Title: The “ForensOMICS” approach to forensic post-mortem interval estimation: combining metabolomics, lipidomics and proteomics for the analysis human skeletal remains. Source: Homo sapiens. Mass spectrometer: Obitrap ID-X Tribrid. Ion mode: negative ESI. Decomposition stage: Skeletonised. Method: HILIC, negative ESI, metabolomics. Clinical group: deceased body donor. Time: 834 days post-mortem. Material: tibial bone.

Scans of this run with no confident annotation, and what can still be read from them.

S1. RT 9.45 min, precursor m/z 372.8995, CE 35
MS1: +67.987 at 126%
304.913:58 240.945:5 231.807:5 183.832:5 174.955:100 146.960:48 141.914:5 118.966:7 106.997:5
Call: Reads as inorganic or metal-containing ion. (p = 0.80)

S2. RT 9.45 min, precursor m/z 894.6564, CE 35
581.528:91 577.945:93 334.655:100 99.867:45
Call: Tentative composition C49H93NNaO11-. Another ion of the same compound would help confirm this. Much of the strong signal is not assigned to this ion.

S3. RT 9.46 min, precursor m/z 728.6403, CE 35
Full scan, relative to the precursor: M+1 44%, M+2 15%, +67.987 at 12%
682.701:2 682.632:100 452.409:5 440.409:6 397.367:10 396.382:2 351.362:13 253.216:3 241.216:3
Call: Tentative composition C43H86NO7-. A better scan would help confirm this. (p = 0.77).
Annotated peaks: 351.362 = C24H47O- | 397.367 = C25H49O3- | 440.409 = C27H54NO3- | 452.409 = C28H54NO3- | 682.632 = C42H84NO5- (CH2O2 lost)
